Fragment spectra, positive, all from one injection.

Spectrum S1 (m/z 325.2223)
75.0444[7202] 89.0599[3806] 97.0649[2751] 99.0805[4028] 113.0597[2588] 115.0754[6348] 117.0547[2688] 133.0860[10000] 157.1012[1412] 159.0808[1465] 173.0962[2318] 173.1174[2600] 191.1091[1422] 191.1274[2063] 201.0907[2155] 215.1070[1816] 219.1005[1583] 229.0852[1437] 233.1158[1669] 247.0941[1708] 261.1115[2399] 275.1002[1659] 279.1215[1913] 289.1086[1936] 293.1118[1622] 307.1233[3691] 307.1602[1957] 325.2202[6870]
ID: Ranked ion formulas (unconfirmed): C15H33O7+ (63% of fragment height). By mass alone: 133.0860 C6H13O3+, 117.0547 C5H9O3+, 115.0754 C6H11O2+, 113.0597 C6H9O2+, 99.0805 C6H11O+, 97.0649 C6H9O+, 89.0599 C4H9O2+, 75.0444 C3H7O2+. Often a marker: 133.0860 (polyethylene glycol unit), 89.0599 (polyethylene glycol unit); isomers are possible. Retention time: 261 s.

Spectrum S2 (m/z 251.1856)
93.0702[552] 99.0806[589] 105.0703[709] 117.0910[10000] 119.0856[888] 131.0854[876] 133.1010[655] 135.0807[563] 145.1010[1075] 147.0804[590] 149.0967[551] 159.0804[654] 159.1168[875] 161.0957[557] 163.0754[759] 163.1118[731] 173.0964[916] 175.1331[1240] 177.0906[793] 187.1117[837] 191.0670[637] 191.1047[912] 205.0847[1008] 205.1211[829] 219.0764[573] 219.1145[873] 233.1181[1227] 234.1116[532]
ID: Ranked ion formulas (unconfirmed): C12H27O5+ (42% of fragment height). By mass alone: 117.0910 C6H13O2+. Retention time: 271 s.

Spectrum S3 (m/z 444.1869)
89.0598[4890][C4H9O2+] 117.0547[7891][C5H9O3+] 118.0582[2211] 127.0753[2729][C7H11O2+] 133.0861[3281][C6H13O3+] 257.1170[3010] 271.0974[2712] 271.1334[2280][C17H19O3+ (C3H11NO7 lost)] 275.1277[2295][C16H19O4+ (C4H11NO6 lost)] 285.1121[3611][C17H17O4+ (C3H13NO6 lost)] 289.1076[2448] 303.1230[4900][C17H19O5+ (C3H11NO5 lost)] 313.1068[3186][C18H17O5+ (C2H13NO5 lost)] 317.1027[2384][C17H17O6+ (C3H13NO4 lost)] 317.1386[2844][C18H21O5+ (C2H9NO5 lost)] 331.1176[5796][C18H19O6+ (C2H11NO4 lost)] 345.1331[3943][C19H21O6+ (CH9NO4 lost)] 349.1284[5801][C18H21O7+ (C2H9NO3 lost)] 359.1132[3091][C19H19O7+ (CH11NO3 lost)] 363.1067[2678][C18H19O8+ (C2H11NO2 lost)] 363.1443[6445][C19H23O7+ (CH7NO3 lost)] 373.1254[2844] 377.1245[4680][C19H21O8+ (CH9NO2 lost)] 381.1575[3782] 391.1377[8506][C20H23O8+ (2 H2O + NH3 lost)] 395.1343[2649][C19H23O9+ (CH7NO lost)] 409.1513[10000] 427.1622[3811]
ID: C20H30NO10+; most likely C20H26O10 as [M+NH4]+. No structure assigned. Estimated probability 0.96. Retention time: 276 s.

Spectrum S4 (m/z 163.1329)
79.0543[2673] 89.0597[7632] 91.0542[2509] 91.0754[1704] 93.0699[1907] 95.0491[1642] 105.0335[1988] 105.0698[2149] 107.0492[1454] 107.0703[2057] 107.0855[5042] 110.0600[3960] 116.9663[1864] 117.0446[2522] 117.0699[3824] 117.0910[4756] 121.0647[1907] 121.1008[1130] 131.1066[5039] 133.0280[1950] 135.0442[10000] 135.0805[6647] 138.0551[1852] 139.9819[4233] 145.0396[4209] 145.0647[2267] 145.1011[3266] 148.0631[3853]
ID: C8H19O3+; most likely C8H18O3 as [M+H]+. No structure assigned. Retention time: 283 s.

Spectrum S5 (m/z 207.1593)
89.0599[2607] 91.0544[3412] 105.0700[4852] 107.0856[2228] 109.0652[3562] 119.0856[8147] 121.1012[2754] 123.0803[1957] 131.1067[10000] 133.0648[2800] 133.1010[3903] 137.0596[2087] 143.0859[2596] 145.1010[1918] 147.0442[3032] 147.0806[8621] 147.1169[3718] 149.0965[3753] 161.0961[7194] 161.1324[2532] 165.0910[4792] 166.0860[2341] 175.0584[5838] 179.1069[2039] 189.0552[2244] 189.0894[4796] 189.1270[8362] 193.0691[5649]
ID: C10H23O4+; most likely C10H22O4 as [M+H]+. No structure assigned. Retention time: 284 s.

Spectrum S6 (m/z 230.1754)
112.1117[4114][C7H14N+ (C5H10O3 lost)] 130.1222[4644][C7H16NO+ (*N1CCCCC1CCO)] 174.1118[10000][C8H16NO3+ (*OC(=O)N1CCCCC1CCO)] 230.1743[2595][C12H24NO3+ precursor]
ID: [M+H]+ of C12H23NO3, probably Icaridin, CCC(C)OC(=O)N1CCCCC1CCO. Estimated probability 0.81. Retention time: 285 s.
Candidates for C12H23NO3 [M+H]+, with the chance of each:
  Icaridin, CCC(C)OC(=O)N1CCCCC1CCO (81%)
  none of these (19%)

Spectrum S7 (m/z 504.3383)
87.0442[1194][C4H7O2+] 89.0598[10000][C4H9O2+] 103.0754[606][C5H11O2+] 131.0704[439][C6H11O3+] 133.0860[6509][C6H13O3+] 147.1016[717][C7H15O3+] 177.1122[1733][C8H17O4+] 191.1279[411][C9H19O4+] 487.3121[452][C22H47O11+ (NH3 lost)]
ID: Tentatively CCOCCOCCOCCOCCOCCOCCOCCOCCOCCOCCO (C22H46O11, [M+NH4]+). Estimated probability 0.62. Retention time: 291 s.
Candidates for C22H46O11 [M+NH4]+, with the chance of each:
  CCOCCOCCOCCOCCOCCOCCOCCOCCOCCOCCO (62%)
  OCCOCCOCCOCCOCCCCOCCOCCOCCOCCOCCO (3%)
  none of these (35%)

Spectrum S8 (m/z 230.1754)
112.1120[2893][C7H14N+ (C5H10O3 lost)] 130.1226[3428][C7H16NO+ (*N1CCCCC1CCO)] 174.1124[10000][C8H16NO3+ (*OC(=O)N1CCCCC1CCO)] 230.1748[3408][C12H24NO3+ precursor]
ID: [M+H]+ of C12H23NO3, probably Icaridin, CCC(C)OC(=O)N1CCCCC1CCO. Estimated probability 0.81. Retention time: 292 s.
Candidates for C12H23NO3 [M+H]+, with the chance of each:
  Icaridin, CCC(C)OC(=O)N1CCCCC1CCO (81%)
  none of these (19%)

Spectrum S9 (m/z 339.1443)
117.0547[3767][C5H9O3+] 145.1011[3542][C11H13+ (C6H10O7 lost)] 157.1011[3479][C12H13+ (C5H10O7 lost)] 159.1168[3472][C12H15+ (C5H8O7 lost)] 161.0964[3259][C11H13O+ (C6H10O6 lost)] 171.1168[3276][C13H15+ (C4H8O7 lost)] 173.0962[4961][C12H13O+ (C5H10O6 lost)] 177.0910[3254][C11H13O2+ (C6H10O5 lost)] 187.1119[5068][C13H15O+ (C4H8O6 lost)] 189.0909[3206][C12H13O2+ (C5H10O5 lost)] 191.1064[3652][C12H15O2+ (C5H8O5 lost)] 201.0909[5200][C13H13O2+ (C4H10O5 lost)] 205.1225[3286][C13H17O2+ (C4H6O5 lost)] 215.1065[5688][C14H15O2+ (C3H8O5 lost)] 217.1224[3350][C14H17O2+ (C3H6O5 lost)] 219.1008[3704][C13H15O3+ (C4H8O4 lost)] 229.1220[4495][C15H17O2+ (C2H6O5 lost)] 233.1162[4241] 243.1016[4773][C15H15O3+ (C2H8O4 lost)] 257.1181[3892][C16H17O3+ (CH6O4 lost)] 261.1128[6704][C15H17O4+ (C2H6O3 lost)] 275.1281[6743][C16H19O4+ (CH2O2 + H2O lost)] 293.1399[3843] 303.1229[5635][C17H19O5+ (2 H2O lost)] 303.1592[3262] 307.1273[5156] 321.1358[7480] 339.1452[10000][C17H23O7+ precursor]
ID: C17H23O7+; most likely C17H22O7 as [M+H]+. No structure assigned. Estimated probability 0.94. Retention time: 293 s.

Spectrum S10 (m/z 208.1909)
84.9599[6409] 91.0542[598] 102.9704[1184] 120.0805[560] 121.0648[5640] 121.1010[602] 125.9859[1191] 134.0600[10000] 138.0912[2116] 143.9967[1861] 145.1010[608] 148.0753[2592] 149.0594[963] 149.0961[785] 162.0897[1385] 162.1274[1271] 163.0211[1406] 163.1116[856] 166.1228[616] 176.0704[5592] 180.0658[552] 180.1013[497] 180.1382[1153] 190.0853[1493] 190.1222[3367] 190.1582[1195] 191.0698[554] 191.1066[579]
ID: Tentative composition C10H26NO3+. This spectrum alone may not be enough to confirm it. Retention time: 297 s.

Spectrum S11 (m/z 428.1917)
89.0598[4580][C4H9O2+] 101.0597[4075][C5H9O2+] 133.0860[3613][C6H13O3+] 227.1073[2585][C15H15O2+] 241.1234[2410] 269.1176[3152][C17H17O3+ (C3H13NO6 lost)] 273.1119[2744] 287.1278[3877][C17H19O4+ (C3H11NO5 lost)] 297.1124[2639][C18H17O4+ (C2H13NO5 lost)] 301.1071[2874][C17H17O5+ (C3H13NO4 lost)] 301.1434[3384][C18H21O4+ (C2H9NO5 lost)] 305.1380[2493][C17H21O5+ (C3H9NO4 lost)] 315.1228[4839][C18H19O5+ (C2H11NO4 lost)] 329.1387[4385][C19H21O5+ (CH9NO4 lost)] 333.1333[4011][C18H21O6+ (C2H9NO3 lost)] 343.1175[2717][C19H19O6+ (CH11NO3 lost)] 347.1494[5664][C19H23O6+ (CH7NO3 lost)] 351.1440[2605][C18H23O7+ (C2H7NO2 lost)] 357.1335[2769][C20H21O6+ (H9NO3 lost)] 361.1288[3821][C19H21O7+ (CH9NO2 lost)] 365.1221[3674][C18H21O8+ (C2H9NO lost)] 365.1598[3174][C19H25O7+ (CH5NO2 lost)] 375.1441[7422][C20H23O7+ (2 H2O + NH3 lost)] 379.1413[2959] 393.1154[2915] 393.1566[10000] 411.1694[5186] 428.1895[2155][C20H30NO9+ precursor]
ID: C20H30NO9+; most likely C20H26O9 as [M+NH4]+. No structure assigned. Estimated probability 0.98. Retention time: 300 s.

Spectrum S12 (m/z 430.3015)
87.0442[806][C4H7O2+] 89.0598[10000][C4H9O2+] 103.0753[1020][C5H11O2+] 133.0860[8623][C6H13O3+] 147.1017[872][C7H15O3+] 177.1123[1475][C8H17O4+] 271.0964[880] 285.1120[781] 289.1073[891] 299.1283[1007] 303.1230[823] 317.1020[1278] 317.1387[1080] 331.1172[1012] 331.1548[1133] 335.1127[1323] 345.1340[841] 349.1278[1359] 359.1491[876] 363.1060[1014] 363.1456[887] 367.1392[1105] 377.1227[1604] 377.1608[1407] 381.1121[777] 395.1275[2399] 395.1799[1335] 413.1362[870]
ID: C19H44NO9+; most likely C19H40O9 as [M+NH4]+. No structure assigned. A better scan would help confirm this. Estimated probability 0.91. Retention time: 303 s.

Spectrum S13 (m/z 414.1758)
87.0442[2920][C4H7O2+] 89.0598[2332][C4H9O2+] 117.0546[7441][C5H9O3+] 127.0753[6987][C7H11O2+] 133.0860[2595][C6H13O3+] 255.1010[2312][C16H15O3+ (C3H13NO6 lost)] 273.1118[3606][C16H17O4+ (C3H11NO5 lost)] 287.1280[3054][C17H19O4+ (C2H9NO5 lost)] 291.1228[3037][C16H19O5+ (C3H9NO4 lost)] 301.1075[4209][C17H17O5+ (C2H11NO4 lost)] 301.1434[2727][C18H21O4+ (CH7NO5 lost)] 305.1381[2330][C17H21O5+ (C2H7NO4 lost)] 315.1224[2678][C18H19O5+ (CH9NO4 lost)] 315.1592[2771] 319.1177[5664][C17H19O6+ (C2H9NO3 lost)] 329.1015[2764][C18H17O6+ (CH11NO3 lost)] 333.1331[5801][C18H21O6+ (CH7NO3 lost)] 333.1706[2428] 337.1275[3176][C17H21O7+ (C2H7NO2 lost)] 347.1128[2922][C18H19O7+ (CH9NO2 lost)] 351.1439[4438][C18H23O7+ (CH5NO2 lost)] 361.1275[5815][C19H21O7+ (2 H2O + NH3 lost)] 361.1651[4397] 365.1231[3047][C18H21O8+ (CH7NO lost)] 379.1366[10000] 379.1780[3159] 397.1457[5098] 414.1786[4592][C19H28NO9+ precursor]
ID: C19H28NO9+; most likely C19H24O9 as [M+NH4]+. No structure assigned. Estimated probability 0.95. Retention time: 304 s.

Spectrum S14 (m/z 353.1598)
87.0442[2986][C4H7O2+] 145.1011[2830][C11H13+] 157.1010[3264][C12H13+ (C6H12O7 lost)] 159.0804[3250][C11H11O+ (C7H14O6 lost)] 161.0959[3101][C11H13O+ (C7H12O6 lost)] 173.0961[3955][C12H13O+ (C6H12O6 lost)] 185.0963[2864][C13H13O+ (C5H12O6 lost)] 187.1118[3992][C13H15O+ (C5H10O6 lost)] 189.0913[2822][C12H13O2+ (C6H12O5 lost)] 201.0907[3538][C13H13O2+ (C5H12O5 lost)] 203.1063[2856][C13H15O2+ (C5H10O5 lost)] 215.1066[4480][C14H15O2+ (C4H10O5 lost)] 229.1220[5317][C15H17O2+ (C3H8O5 lost)] 233.1162[3066] 243.1379[3516][C16H19O2+ (C2H6O5 lost)] 247.0950[3022] 257.1172[4036][C16H17O3+ (C2H8O4 lost)] 271.1329[4138][C17H19O3+ (CH6O4 lost)] 275.1284[4602][C16H19O4+ (C2H6O3 lost)] 289.1078[3196][C16H17O5+ (C2H8O2 lost)] 289.1436[5576][C17H21O4+ (CH2O2 + H2O lost)] 307.1554[2983] 317.1392[5488][C18H21O5+ (2 H2O lost)] 321.1461[3333] 335.1131[3386] 335.1512[6904] 336.1462[3101] 353.1609[10000][C18H25O7+ precursor]
ID: C18H25O7+; most likely C18H24O7 as [M+H]+. No structure assigned. Estimated probability 0.91. Retention time: 308 s.
Candidates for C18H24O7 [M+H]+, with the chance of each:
  CC(O)C1OC(=O)CC2C1CC1OC(=O)C3(C)C(O)C4OC4C2(C)C13 (in silico) (12%)
  C=C(C)C1C2OC(=O)C1C1(O)C3OC3C3(CCC(C)(O)O3)C1(C)C2O (6%)
  none of these (82%)

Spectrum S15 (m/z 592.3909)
87.0442[1404][C4H7O2+] 89.0598[10000][C4H9O2+] 103.0754[512][C5H11O2+] 117.0546[1288][C5H9O3+] 131.0704[544][C6H11O3+] 133.0860[6855][C6H13O3+] 147.1016[554][C7H15O3+] 177.1123[1772][C8H17O4+]
ID: C26H58NO13+; most likely C26H54O13 as [M+NH4]+. No structure assigned. Estimated probability 0.75. Retention time: 309 s.
Candidates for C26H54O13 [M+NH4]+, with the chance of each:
  CCOCCOCCOCCOCCOCCOCCOCCOCCOCCOCCOCCOCCO (43%)
  OCCOCCOCCOCCOCCOCCCCOCCOCCOCCOCCOCCOCCO (5%)
  none of these (52%)

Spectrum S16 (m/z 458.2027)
87.0441[3838][C4H7O2+] 89.0598[7397][C4H9O2+] 133.0858[5210][C6H13O3+] 215.1063[3052][C14H15O2+] 257.1185[2822] 285.1125[4924] 299.1270[4617][C18H19O4+ (C3H13NO6 lost)] 303.1229[3840] 317.1391[4446][C18H21O5+ (C3H11NO5 lost)] 327.1223[3513][C19H19O5+ (C2H13NO5 lost)] 331.1181[3647][C18H19O6+ (C3H13NO4 lost)] 345.0958[2766][C18H17O7+ (C3H15NO3 lost)] 345.1341[6279][C19H21O6+ (C2H11NO4 lost)] 349.1279[3589][C18H21O7+ (C3H11NO3 lost)] 359.1493[3701][C20H23O6+ (CH9NO4 lost)] 363.1065[3030][C18H19O8+ (C3H13NO2 lost)] 363.1447[5283][C19H23O7+ (C2H9NO3 lost)] 373.1274[4397][C20H21O7+ (CH11NO3 lost)] 377.1212[2717] 377.1598[6553][C20H25O7+ (CH7NO3 lost)] 387.1393[4023] 391.1423[6357] 395.1252[3206] 395.1713[2712][C20H27O8+ (CH5NO2 lost)] 405.1547[7876][C21H25O8+ (2 H2O + NH3 lost)] 423.1232[3359] 423.1700[10000] 441.1799[2710]
ID: C21H32NO10+; most likely C21H28O10 as [M+NH4]+. No structure assigned. Estimated probability 0.96. Retention time: 310 s.

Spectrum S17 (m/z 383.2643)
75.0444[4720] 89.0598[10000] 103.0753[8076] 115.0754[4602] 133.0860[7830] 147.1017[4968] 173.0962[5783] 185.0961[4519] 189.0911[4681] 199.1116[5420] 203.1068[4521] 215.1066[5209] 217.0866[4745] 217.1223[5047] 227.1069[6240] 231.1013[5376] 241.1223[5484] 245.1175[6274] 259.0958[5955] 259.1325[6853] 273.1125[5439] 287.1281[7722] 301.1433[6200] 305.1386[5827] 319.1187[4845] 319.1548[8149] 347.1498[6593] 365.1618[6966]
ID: Tentative composition C18H39O8+. A better scan would help confirm this. Much of the strong signal is not assigned to this ion. Retention time: 315 s.

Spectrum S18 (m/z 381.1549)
100.1122[6592] 146.1177[4001] 171.1173[2693][C13H15+] 173.0961[2783][C12H13O+] 187.1117[2502][C13H15O+ (C6H10O7 lost)] 197.0966[2620][C14H13O+ (C5H12O7 lost)] 199.1118[2712][C14H15O+ (C5H10O7 lost)] 201.0907[3159][C13H13O2+ (C6H12O6 lost)] 211.1116[3103][C15H15O+ (C4H10O7 lost)] 215.1065[3914][C14H15O2+ (C5H10O6 lost)] 229.1225[3906][C15H17O2+ (C4H8O6 lost)] 239.1070[2734][C16H15O2+ (C3H10O6 lost)] 243.1015[3257][C15H15O3+ (C4H10O5 lost)] 257.1172[5024][C16H17O3+ (C3H8O5 lost)] 261.1126[2720][C15H17O4+ (C4H8O4 lost)] 271.1333[3967][C17H19O3+ (C2H6O5 lost)] 275.1285[3311][C16H19O4+ (C3H6O4 lost)] 285.1123[3723][C17H17O4+ (C2H8O4 lost)] 299.1282[4004][C18H19O4+ (CH6O4 lost)] 303.1239[4846][C17H19O5+ (C2H6O3 lost)] 317.1389[5122][C18H21O5+ (CH2O2 + H2O lost)] 321.1355[2416] 331.1200[2891] 335.1504[2808] 345.1336[4512][C19H21O6+ (2 H2O lost)] 349.1335[2603] 363.1450[5874][C19H23O7+ (H2O lost)] 381.1550[10000][C19H25O8+ precursor]
ID: C19H25O8+; most likely C19H24O8 as [M+H]+. No structure assigned. Estimated probability 0.91. Retention time: 316 s.

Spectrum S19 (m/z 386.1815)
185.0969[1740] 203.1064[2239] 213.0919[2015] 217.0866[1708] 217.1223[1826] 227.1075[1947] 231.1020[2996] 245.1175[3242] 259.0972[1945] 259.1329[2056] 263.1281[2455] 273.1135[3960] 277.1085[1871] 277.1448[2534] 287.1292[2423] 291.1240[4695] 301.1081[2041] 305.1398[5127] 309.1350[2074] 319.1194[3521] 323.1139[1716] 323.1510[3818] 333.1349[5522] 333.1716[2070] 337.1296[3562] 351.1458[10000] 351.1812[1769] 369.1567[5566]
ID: C18H28NO8+; most likely C18H24O8 as [M+NH4]+. No structure assigned. Retention time: 327 s.

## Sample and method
Source given for the study: environmental samples
MS platform: Q Exactive
Study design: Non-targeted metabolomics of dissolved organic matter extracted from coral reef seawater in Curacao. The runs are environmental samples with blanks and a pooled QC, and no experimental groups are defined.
Preparation in this study: DOM extracted from seawater by solid-phase extraction (PPL cartridges); analysed by LC-MS on a Q Exactive.
Setting: coral reef
Method: Q Exactive LC-MS
Extract: solid-phase extraction (PPL)
Material: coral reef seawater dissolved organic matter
Project: DOM - Curacao Coral Reef
